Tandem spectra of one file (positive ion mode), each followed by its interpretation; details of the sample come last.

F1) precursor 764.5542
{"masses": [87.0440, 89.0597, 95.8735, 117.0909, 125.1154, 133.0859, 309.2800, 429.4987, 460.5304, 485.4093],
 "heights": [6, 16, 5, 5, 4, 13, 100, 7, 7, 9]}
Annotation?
Low-mass fragments fit 133.0859 C6H13O3+, 89.0597 C4H9O2+, 87.0440 C4H7O2+. Observed at 12.0 min.

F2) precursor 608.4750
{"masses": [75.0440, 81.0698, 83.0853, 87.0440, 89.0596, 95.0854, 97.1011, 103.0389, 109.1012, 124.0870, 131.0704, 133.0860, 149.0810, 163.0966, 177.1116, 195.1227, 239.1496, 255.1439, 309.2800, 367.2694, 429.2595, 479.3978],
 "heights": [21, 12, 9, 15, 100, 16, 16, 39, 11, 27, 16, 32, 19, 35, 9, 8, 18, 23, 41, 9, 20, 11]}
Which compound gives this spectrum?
Tentative composition C32H66NO9+. This scan alone may not settle the call. Observed at 12.0 min.
Candidates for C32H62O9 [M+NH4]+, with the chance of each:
CCCCCCCCC=CCCCCCCCCOCCOCCOCCOCCOCCOCCOCC(=O)O (in silico) 0.13
other 0.87
Fragment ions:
75.0440: C3H7O2+
81.0698: C6H9+
83.0853: C6H11+
87.0440: C4H7O2+
95.0854: C7H11+
97.1011: C7H13+
103.0389: C4H7O3+
109.1012: C8H13+
131.0704: C6H11O3+
149.0810: C6H13O4+
163.0966: C7H15O4+
195.1227: C8H19O5+
239.1496: C10H23O6+
255.1439: C10H23O7+
309.2800: C20H37O2+
367.2694: C18H39O7+
479.3978: C29H53NO4+•

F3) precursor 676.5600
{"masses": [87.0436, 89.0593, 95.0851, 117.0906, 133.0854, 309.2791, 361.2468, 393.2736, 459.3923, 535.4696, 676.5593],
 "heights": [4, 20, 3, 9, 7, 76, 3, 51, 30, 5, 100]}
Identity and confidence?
Low-mass fragments fit 89.0593 C4H9O2+, 87.0436 C4H7O2+. Observed at 12.0 min.

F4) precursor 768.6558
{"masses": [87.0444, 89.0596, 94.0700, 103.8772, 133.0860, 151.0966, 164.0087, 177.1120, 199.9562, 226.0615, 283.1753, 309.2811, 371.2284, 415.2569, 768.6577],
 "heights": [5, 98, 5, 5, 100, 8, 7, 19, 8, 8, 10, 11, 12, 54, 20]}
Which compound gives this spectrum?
Low-mass fragments fit 151.0966 C6H15O4+, 133.0860 C6H13O3+, 89.0596 C4H9O2+, 87.0444 C4H7O2+. Observed at 12.0 min.

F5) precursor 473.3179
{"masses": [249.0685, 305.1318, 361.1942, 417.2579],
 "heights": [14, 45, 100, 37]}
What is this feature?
Likely formula C29H45O3P ([M+H]+, ion C29H46O3P+). Observed at 12.0 min.

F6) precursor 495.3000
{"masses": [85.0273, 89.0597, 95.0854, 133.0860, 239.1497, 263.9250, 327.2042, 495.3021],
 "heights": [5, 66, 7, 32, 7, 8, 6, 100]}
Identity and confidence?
The ion is C29H45NaO3P+. This ion alone may not settle the call. Observed at 12.0 min.

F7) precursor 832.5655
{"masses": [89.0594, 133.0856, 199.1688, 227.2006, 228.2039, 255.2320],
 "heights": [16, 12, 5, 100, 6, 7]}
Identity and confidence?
Low-mass fragments fit 133.0856 C6H13O3+, 89.0594 C4H9O2+. Observed at 12.0 min.

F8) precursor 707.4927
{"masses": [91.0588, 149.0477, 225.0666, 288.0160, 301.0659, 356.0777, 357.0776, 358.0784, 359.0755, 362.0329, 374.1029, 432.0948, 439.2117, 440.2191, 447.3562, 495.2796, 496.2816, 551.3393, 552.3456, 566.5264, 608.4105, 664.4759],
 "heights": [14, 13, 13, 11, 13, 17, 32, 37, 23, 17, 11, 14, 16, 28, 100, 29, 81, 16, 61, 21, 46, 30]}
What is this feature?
Tentative composition C35H72NaO12+. This ion alone may not settle the call. Observed at 12.1 min.

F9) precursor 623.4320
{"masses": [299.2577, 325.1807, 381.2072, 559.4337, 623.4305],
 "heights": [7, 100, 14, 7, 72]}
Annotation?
Tentative composition C39H59O6+. Observed at 12.1 min.
Fragment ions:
299.2577: C18H35O3+
325.1807: C21H25O3+
381.2072: C24H29O4+
623.4305: C39H59O6+ (precursor)

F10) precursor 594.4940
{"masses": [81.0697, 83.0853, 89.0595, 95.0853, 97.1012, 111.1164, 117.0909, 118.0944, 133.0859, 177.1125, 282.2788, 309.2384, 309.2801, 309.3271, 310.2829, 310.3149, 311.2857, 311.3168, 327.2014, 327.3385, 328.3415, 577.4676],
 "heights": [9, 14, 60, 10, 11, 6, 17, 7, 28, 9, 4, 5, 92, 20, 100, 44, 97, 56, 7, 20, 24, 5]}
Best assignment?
Tentative composition C32H68NO8+. This scan alone may not settle the call. Observed at 12.2 min.

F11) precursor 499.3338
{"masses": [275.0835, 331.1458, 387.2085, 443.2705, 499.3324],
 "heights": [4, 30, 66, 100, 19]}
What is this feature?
Tentative composition C31H48O3P+. Likely class: Benzene and substituted derivatives. Observed at 12.2 min.
Fragment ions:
275.0835: C15H16O3P+
331.1458: C19H24O3P+
387.2085: C23H32O3P+
443.2705: C27H40O3P+ loss of C4H8
499.3324: C31H48O3P+ (precursor)

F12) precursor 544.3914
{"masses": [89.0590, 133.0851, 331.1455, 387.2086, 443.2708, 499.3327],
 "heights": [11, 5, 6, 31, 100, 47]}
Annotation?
Losses from the precursor: C2H7N to 499.3327. Low-mass fragments fit 89.0590 C4H9O2+. Observed at 12.2 min.

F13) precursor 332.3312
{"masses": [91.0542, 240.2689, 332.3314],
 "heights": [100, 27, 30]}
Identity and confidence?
[M]+ of C23H42N: Benzyl-dimethyl-tetradecylammonium, CCCCCCCCCCCCCC[N+](C)(C)Cc1ccccc1, or an isomer much like it. Likely class: Benzene and substituted derivatives. Observed at 12.2 min.
Candidates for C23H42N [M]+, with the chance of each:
Benzyl-dimethyl-tetradecylammonium, CCCCCCCCCCCCCC[N+](C)(C)Cc1ccccc1 0.97
other 0.03
Fragment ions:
91.0542: C7H7+
240.2689: C16H34N+ loss of C7H8
332.3314: C23H42N+ (precursor)

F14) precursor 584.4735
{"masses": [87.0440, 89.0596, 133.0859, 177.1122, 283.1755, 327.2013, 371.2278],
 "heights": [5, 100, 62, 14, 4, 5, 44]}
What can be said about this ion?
Tentatively CCCCCCCCCCCCCCOCCOCCOCCOCCOCCOCCOCCOCCO or a related isomer (C30H62O9, [M+NH4]+). Likely class: Organooxygen compounds. Observed at 12.2 min.
Candidates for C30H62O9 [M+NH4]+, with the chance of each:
CCCCCCCCCCCCCCOCCOCCOCCOCCOCCOCCOCCOCCO 0.60
other 0.40
Fragment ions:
87.0440: C4H7O2+
89.0596: C4H9O2+
133.0859: C6H13O3+
177.1122: C8H17O4+
283.1755: C12H27O7+
327.2013: C14H31O8+
371.2278: C16H35O9+

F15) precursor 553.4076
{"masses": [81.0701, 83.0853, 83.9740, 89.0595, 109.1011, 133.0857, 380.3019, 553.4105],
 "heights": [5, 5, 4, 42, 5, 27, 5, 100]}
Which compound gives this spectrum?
Tentative composition C30H58NaO7+. Observed at 12.2 min.
Candidates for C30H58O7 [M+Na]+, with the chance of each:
CCCCCCCCCCCCCCCCCCCCCCCC(=O)OC1OC(CO)C(O)C(O)C1O 0.46
other 0.54
Fragment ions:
81.0701: C6H9+
83.0853: C6H11+
109.1011: C8H13+
553.4105: C30H58NaO7+ (precursor)

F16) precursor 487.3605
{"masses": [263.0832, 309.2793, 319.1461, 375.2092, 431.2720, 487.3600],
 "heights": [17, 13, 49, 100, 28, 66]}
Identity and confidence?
The ion is C25H52NaO7+. This ion alone may not settle the call. Some main peaks are unassigned, so the spectrum may be mixed. Observed at 12.3 min.

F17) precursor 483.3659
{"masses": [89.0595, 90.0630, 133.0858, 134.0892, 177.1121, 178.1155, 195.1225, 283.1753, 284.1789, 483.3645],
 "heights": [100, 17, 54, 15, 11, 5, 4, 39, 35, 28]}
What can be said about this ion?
Tentative composition C26H52NaO6+. Observed at 12.3 min.
Fragment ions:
195.1225: C8H19O5+
483.3645: C26H52NaO6+ (precursor)

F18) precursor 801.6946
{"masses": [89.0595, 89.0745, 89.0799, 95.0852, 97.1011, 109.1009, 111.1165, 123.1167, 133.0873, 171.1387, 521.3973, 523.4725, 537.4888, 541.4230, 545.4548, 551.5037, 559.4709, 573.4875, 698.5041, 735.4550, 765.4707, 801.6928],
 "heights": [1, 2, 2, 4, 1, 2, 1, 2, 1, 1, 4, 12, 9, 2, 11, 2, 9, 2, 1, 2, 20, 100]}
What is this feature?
The ion is C49H94NaO6+. Likely class: Glycerolipids. Observed at 12.3 min.
Fragment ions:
95.0852: C7H11+
97.1011: C7H13+
109.1009: C8H13+
111.1165: C8H15+
123.1167: C9H15+
171.1387: C10H19O2+
523.4725: C33H63O4+
537.4888: C34H65O4+
545.4548: C33H62NaO4+
551.5037: C35H67O4+
559.4709: C34H64NaO4+
573.4875: C35H66NaO4+
801.6928: C49H94NaO6+ (precursor)

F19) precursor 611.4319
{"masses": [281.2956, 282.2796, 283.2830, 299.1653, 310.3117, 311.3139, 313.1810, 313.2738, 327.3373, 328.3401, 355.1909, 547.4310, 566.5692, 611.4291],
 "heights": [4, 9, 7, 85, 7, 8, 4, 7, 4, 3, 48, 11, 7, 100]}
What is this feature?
Likely formula C33H64O6S ([M+Na]+, ion C33H64NaO6S+). Observed at 12.3 min.
Fragment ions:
313.2738: C19H37O3+
355.1909: C17H32NaO4S+
547.4310: C32H60NaO5+ loss of CH4OS
611.4291: C33H64NaO6S+ (precursor)

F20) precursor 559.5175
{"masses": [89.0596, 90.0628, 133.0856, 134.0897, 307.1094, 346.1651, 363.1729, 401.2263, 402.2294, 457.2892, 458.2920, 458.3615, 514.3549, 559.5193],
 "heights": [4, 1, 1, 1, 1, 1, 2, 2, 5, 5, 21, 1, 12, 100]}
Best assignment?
The ion is C34H68N2NaO2+. This ion alone may not settle the call. Observed at 12.3 min.

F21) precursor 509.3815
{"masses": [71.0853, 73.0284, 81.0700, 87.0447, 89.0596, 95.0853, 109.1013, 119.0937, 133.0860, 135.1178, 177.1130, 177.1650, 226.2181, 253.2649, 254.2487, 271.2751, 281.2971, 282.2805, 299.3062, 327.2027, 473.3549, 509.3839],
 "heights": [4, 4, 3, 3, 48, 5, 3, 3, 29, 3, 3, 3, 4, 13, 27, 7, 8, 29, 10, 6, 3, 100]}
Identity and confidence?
Low-mass fragments fit 133.0860 C6H13O3+, 109.1013 C8H13+, 95.0853 C7H11+, 89.0596 C4H9O2+, 87.0447 C4H7O2+, 81.0700 C6H9+, 73.0284 C3H5O2+, 71.0853 C5H11+. Observed at 12.3 min.

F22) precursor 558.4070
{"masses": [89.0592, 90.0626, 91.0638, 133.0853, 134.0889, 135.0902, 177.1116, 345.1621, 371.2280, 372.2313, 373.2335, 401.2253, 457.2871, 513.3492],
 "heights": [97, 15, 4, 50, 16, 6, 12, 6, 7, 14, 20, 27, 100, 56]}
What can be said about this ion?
Losses from the precursor: C2H7N to 513.3492. Low-mass fragments fit 89.0592 C4H9O2+. Observed at 12.3 min.

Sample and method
Organism: Streptomyces coelicolor
MS platform: Orbitrap ID-X
Preparation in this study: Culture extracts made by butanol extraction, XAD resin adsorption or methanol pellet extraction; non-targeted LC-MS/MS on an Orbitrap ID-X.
Extract: butanol
Method: Orbitrap ID-X LC-MS/MS
Title: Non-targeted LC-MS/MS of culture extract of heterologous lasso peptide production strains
